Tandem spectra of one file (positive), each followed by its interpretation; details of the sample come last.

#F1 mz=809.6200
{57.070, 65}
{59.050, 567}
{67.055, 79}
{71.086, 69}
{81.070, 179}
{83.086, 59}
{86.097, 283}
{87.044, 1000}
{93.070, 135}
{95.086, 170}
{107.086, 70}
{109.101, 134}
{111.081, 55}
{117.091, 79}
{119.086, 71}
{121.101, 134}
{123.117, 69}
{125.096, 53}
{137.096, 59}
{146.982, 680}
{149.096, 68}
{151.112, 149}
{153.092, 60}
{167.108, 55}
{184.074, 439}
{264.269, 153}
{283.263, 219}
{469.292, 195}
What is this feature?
Fragments with one fitting formula: 153.092 C9H13O2+, 151.112 C10H15O+, 149.096 C10H13O+, 123.117 C9H15+, 119.086 C9H11+, 117.091 C6H13O2+, 111.081 C7H11O+, 109.101 C8H13+, 107.086 C8H11+, 95.086 C7H11+, 93.070 C7H9+, 87.044 C4H7O2+, 86.097 C5H12N+, 83.086 C6H11+, 81.070 C6H9+, 71.086 C5H11+, 67.055 C5H7+, 59.050 C3H7O+, 57.070 C4H9+. Observed at 7.4 min.

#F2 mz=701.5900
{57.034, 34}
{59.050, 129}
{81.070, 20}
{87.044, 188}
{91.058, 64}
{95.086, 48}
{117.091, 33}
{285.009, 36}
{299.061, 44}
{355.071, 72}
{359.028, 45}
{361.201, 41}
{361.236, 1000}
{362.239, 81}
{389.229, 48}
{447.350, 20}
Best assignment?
Fragments with one fitting formula: 87.044 C4H7O2+, 59.050 C3H7O+. Observed at 7.5 min.

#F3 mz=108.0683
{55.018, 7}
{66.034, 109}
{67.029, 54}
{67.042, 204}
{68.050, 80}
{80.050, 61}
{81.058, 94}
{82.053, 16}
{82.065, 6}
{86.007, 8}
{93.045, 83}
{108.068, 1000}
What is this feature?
Losses from the precursor: HCN to 81.058. Fragments with one fitting formula: 93.045 C5H5N2+, 80.050 C5H6N+, 68.050 C4H6N+, 67.029 C3H3N2+, 66.034 C4H4N+. Observed at 7.4 min.

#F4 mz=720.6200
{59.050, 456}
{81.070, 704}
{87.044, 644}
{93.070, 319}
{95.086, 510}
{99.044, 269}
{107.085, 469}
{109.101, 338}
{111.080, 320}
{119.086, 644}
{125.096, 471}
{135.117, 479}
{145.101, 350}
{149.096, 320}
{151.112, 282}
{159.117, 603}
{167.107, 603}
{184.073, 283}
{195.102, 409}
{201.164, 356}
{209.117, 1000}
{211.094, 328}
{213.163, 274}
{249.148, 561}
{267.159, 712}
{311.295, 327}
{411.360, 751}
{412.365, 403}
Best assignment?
Fragments with one fitting formula: 159.117 C12H15+, 151.112 C10H15O+, 149.096 C10H13O+, 145.101 C11H13+, 135.117 C10H15+, 119.086 C9H11+, 111.080 C7H11O+, 109.101 C8H13+, 107.085 C8H11+, 99.044 C5H7O2+, 95.086 C7H11+, 93.070 C7H9+, 87.044 C4H7O2+, 81.070 C6H9+, 59.050 C3H7O+. Observed at 7.5 min.

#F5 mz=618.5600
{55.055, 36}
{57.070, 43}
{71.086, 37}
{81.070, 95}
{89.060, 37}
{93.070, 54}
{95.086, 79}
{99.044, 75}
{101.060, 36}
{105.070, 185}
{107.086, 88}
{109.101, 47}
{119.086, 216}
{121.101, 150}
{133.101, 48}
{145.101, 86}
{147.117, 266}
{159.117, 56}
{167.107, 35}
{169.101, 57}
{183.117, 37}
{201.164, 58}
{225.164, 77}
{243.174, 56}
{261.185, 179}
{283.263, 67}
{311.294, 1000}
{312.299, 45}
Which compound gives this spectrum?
Fragments with one fitting formula: 169.101 C13H13+, 159.117 C12H15+, 147.117 C11H15+, 145.101 C11H13+, 119.086 C9H11+, 107.086 C8H11+, 105.070 C8H9+, 99.044 C5H7O2+, 95.086 C7H11+, 93.070 C7H9+, 81.070 C6H9+. Observed at 7.3 min.

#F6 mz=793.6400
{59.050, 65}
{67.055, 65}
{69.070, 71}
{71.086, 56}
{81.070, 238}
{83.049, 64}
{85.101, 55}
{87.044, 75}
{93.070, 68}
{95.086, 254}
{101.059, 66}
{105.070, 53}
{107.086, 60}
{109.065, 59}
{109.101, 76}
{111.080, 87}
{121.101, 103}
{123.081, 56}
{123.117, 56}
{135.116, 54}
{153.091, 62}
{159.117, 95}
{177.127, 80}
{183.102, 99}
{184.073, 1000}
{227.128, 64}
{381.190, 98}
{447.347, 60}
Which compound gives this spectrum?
Fragments with one fitting formula: 159.117 C12H15+, 135.116 C10H15+, 123.117 C9H15+, 109.101 C8H13+, 109.065 C7H9O+, 107.086 C8H11+, 105.070 C8H9+, 95.086 C7H11+, 93.070 C7H9+, 87.044 C4H7O2+, 85.101 C6H13+, 83.049 C5H7O+, 81.070 C6H9+, 71.086 C5H11+, 69.070 C5H9+, 67.055 C5H7+, 59.050 C3H7O+. Observed at 7.4 min.

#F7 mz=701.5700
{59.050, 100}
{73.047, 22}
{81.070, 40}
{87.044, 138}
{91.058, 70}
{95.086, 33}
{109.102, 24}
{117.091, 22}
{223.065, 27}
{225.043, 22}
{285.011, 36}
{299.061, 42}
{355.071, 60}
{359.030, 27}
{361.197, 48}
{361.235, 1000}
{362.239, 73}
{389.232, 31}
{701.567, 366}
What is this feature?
Tentative composition C42H78NaO6+. Another ion of the same compound would help confirm this. Confidence 0.56. Observed at 7.5 min.
Peak formulas, by exact mass: 701.567 C42H78NaO6+ precursor | 361.235 C20H34NaO4+ | 87.044 C4H7O2+ | 81.070 C6H9+ | 59.050 C3H7O+

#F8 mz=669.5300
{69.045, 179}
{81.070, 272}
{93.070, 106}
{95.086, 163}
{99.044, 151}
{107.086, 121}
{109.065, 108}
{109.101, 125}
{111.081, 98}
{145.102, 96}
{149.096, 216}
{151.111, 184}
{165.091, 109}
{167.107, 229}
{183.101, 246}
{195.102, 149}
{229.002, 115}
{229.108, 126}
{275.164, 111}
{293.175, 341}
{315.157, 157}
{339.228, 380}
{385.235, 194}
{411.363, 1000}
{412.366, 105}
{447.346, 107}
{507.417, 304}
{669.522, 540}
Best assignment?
Fragments with one fitting formula: 149.096 C10H13O+, 145.102 C11H13+, 111.081 C7H11O+, 109.101 C8H13+, 109.065 C7H9O+, 107.086 C8H11+, 99.044 C5H7O2+, 95.086 C7H11+, 93.070 C7H9+, 81.070 C6H9+, 69.045 C3H5N2+. Observed at 7.4 min.

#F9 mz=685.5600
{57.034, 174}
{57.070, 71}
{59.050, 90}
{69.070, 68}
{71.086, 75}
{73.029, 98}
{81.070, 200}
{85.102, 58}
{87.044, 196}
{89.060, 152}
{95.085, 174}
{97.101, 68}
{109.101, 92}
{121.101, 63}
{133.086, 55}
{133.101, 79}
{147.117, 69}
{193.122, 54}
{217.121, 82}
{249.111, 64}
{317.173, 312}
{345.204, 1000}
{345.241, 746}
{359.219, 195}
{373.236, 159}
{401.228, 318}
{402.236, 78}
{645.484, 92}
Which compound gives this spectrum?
Fragments with one fitting formula: 147.117 C11H15+, 109.101 C8H13+, 97.101 C7H13+, 95.085 C7H11+, 89.060 C4H9O2+, 87.044 C4H7O2+, 85.102 C6H13+, 81.070 C6H9+, 73.029 C3H5O2+, 71.086 C5H11+, 69.070 C5H9+, 59.050 C3H7O+, 57.070 C4H9+, 57.034 C3H5O+. Observed at 7.5 min.

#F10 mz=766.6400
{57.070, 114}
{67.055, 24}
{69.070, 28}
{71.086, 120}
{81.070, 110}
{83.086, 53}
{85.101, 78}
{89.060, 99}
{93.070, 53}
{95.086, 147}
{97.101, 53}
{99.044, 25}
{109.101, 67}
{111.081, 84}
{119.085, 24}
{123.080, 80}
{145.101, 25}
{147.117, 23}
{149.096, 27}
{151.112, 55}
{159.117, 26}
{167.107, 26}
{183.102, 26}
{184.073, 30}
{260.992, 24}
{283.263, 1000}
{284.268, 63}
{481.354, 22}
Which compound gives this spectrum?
Fragments with one fitting formula: 151.112 C10H15O+, 111.081 C7H11O+, 109.101 C8H13+, 97.101 C7H13+, 95.086 C7H11+, 93.070 C7H9+, 89.060 C4H9O2+, 85.101 C6H13+, 83.086 C6H11+, 81.070 C6H9+, 71.086 C5H11+, 57.070 C4H9+. Observed at 7.5 min.

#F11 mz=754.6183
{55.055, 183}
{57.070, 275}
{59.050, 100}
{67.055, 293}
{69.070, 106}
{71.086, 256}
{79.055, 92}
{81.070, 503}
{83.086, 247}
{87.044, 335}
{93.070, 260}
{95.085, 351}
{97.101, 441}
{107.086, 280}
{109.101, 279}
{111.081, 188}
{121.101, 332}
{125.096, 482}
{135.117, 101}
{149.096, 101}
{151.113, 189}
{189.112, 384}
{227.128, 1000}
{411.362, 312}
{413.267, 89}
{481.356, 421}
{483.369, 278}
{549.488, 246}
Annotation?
Formula candidates: C44H84NO8+ (94% of fragment height). The first would be C44H83NO8 as [M+H]+. Under C44H84NO8+: peaks explained: 549.488 C35H65O4+, 483.369 C28H51O6+, 411.362 C29H47O+, 227.128 C12H19O4+, 189.112 C9H17O4+, 151.113 C10H15O+, 149.096 C10H13O+, 135.117 C10H15+, 111.081 C7H11O+, 109.101 C8H13+, 107.086 C8H11+, 97.101 C7H13+, 95.085 C7H11+, 93.070 C7H9+, 87.044 C4H7O2+, 83.086 C6H11+, 81.070 C6H9+, 79.055 C6H7+, 71.086 C5H11+, 69.070 C5H9+, 67.055 C5H7+, 59.050 C3H7O+, 57.070 C4H9+, 55.055 C4H7+. Observed at 7.4 min.

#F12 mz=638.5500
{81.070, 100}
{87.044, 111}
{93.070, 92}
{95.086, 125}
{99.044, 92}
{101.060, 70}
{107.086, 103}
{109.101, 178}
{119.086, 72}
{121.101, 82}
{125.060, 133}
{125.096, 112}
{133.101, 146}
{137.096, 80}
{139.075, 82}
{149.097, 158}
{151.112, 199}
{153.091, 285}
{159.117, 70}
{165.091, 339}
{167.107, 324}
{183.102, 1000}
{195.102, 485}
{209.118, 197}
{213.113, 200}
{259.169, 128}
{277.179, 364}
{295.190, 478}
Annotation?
Fragments with one fitting formula: 159.117 C12H15+, 151.112 C10H15O+, 149.097 C10H13O+, 137.096 C9H13O+, 125.060 C7H9O2+, 119.086 C9H11+, 109.101 C8H13+, 107.086 C8H11+, 101.060 C5H9O2+, 99.044 C5H7O2+, 95.086 C7H11+, 93.070 C7H9+, 87.044 C4H7O2+, 81.070 C6H9+. Observed at 7.5 min.

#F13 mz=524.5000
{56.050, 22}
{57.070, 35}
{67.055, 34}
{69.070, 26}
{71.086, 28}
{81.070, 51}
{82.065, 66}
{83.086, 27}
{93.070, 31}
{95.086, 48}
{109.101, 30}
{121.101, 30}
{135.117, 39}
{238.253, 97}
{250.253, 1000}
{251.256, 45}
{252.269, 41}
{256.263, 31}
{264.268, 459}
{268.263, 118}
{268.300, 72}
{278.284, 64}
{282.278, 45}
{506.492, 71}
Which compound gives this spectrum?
Fragments with one fitting formula: 82.065 C5H8N+, 81.070 C6H9+. Observed at 7.3 min.

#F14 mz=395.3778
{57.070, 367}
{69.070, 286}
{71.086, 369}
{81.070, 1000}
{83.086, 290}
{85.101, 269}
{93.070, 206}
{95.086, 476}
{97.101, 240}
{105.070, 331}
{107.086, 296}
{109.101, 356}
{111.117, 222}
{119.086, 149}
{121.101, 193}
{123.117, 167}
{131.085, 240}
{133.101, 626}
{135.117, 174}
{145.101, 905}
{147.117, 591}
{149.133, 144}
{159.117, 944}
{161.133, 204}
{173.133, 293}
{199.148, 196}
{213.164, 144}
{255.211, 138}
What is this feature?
Fragments with one fitting formula: 173.133 C13H17+, 161.133 C12H17+, 159.117 C12H15+, 149.133 C11H17+, 147.117 C11H15+, 145.101 C11H13+, 135.117 C10H15+, 131.085 C10H11+, 123.117 C9H15+, 119.086 C9H11+, 111.117 C8H15+, 109.101 C8H13+, 107.086 C8H11+, 105.070 C8H9+, 97.101 C7H13+, 95.086 C7H11+, 93.070 C7H9+, 85.101 C6H13+, 83.086 C6H11+, 81.070 C6H9+, 71.086 C5H11+, 69.070 C5H9+, 57.070 C4H9+. Observed at 7.4 min.

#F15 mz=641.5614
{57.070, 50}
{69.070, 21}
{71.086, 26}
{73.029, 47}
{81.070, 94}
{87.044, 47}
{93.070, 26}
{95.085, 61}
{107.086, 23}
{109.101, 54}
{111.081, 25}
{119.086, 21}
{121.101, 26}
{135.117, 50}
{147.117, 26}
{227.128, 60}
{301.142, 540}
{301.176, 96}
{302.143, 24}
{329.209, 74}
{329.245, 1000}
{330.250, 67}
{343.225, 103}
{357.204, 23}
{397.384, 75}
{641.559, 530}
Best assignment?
Fragments with one fitting formula: 135.117 C10H15+, 109.101 C8H13+, 95.085 C7H11+, 81.070 C6H9+. Observed at 7.5 min.

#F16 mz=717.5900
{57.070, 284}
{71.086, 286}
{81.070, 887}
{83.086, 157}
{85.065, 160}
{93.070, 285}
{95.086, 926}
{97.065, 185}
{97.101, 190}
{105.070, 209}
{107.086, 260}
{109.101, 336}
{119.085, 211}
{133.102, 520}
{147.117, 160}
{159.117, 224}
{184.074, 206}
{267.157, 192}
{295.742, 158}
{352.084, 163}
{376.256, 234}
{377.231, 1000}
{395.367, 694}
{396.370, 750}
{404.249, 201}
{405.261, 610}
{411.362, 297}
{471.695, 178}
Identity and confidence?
Formula candidates: C40H82N2O6P+ (90% of fragment height). The first would be C40H81N2O6P as [M+H]+. Under C40H82N2O6P+: fragments: 184.074 C5H15NO4P+, 159.117 C12H15+, 147.117 C11H15+, 119.085 C9H11+, 109.101 C8H13+, 107.086 C8H11+, 105.070 C8H9+, 97.101 C7H13+, 97.065 C6H9O+, 95.086 C7H11+, 93.070 C7H9+, 85.065 C5H9O+, 83.086 C6H11+, 81.070 C6H9+, 71.086 C5H11+, 57.070 C4H9+. Observed at 7.5 min.

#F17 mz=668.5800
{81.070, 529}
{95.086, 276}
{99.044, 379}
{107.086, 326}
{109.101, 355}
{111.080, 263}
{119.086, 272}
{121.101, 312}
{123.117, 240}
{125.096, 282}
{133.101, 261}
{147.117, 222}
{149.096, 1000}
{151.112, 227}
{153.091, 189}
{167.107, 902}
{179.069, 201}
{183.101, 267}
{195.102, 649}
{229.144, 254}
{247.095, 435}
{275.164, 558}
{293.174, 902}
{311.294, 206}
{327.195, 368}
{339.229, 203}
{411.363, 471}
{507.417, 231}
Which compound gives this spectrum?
Fragments with one fitting formula: 151.112 C10H15O+, 149.096 C10H13O+, 147.117 C11H15+, 123.117 C9H15+, 119.086 C9H11+, 111.080 C7H11O+, 109.101 C8H13+, 107.086 C8H11+, 99.044 C5H7O2+, 95.086 C7H11+, 81.070 C6H9+. Formula candidates: C40H78NO6+ (90% of fragment height). Observed at 7.4 min.

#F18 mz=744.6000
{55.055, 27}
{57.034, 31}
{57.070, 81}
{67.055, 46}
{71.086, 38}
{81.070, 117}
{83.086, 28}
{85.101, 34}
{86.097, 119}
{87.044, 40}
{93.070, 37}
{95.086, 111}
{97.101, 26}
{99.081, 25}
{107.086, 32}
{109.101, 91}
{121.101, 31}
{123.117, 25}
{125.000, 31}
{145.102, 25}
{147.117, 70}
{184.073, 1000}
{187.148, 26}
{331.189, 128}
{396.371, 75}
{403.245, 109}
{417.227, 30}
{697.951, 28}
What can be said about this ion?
Fragments with one fitting formula: 147.117 C11H15+, 109.101 C8H13+, 95.086 C7H11+, 86.097 C5H12N+, 81.070 C6H9+, 57.070 C4H9+. Formula candidates: C41H83N3O6P+ (94% of fragment height). Observed at 7.5 min.

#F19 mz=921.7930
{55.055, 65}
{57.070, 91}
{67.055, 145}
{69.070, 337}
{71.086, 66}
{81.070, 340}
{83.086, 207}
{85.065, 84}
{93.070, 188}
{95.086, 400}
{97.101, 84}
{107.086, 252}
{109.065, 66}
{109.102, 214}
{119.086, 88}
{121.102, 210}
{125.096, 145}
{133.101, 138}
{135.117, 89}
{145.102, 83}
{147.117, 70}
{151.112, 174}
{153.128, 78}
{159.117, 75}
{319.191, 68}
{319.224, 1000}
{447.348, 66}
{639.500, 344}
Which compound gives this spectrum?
Fragments with one fitting formula: 159.117 C12H15+, 153.128 C10H17O+, 151.112 C10H15O+, 147.117 C11H15+, 145.102 C11H13+, 135.117 C10H15+, 119.086 C9H11+, 109.102 C8H13+, 109.065 C7H9O+, 107.086 C8H11+, 97.101 C7H13+, 95.086 C7H11+, 93.070 C7H9+, 85.065 C5H9O+, 83.086 C6H11+, 81.070 C6H9+, 71.086 C5H11+, 69.070 C5H9+, 67.055 C5H7+, 57.070 C4H9+, 55.055 C4H7+. Observed at 7.5 min.

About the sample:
Organism: Homo sapiens
Mass spectrometer: Q Exactive
Sample metadata: clinical group: healthy; extract: ethanol-water (9:1); method: C18 positive ESI, Q Exactive; material: nasal cavity
Data set: Amerindians UrbanizationGradient
Repository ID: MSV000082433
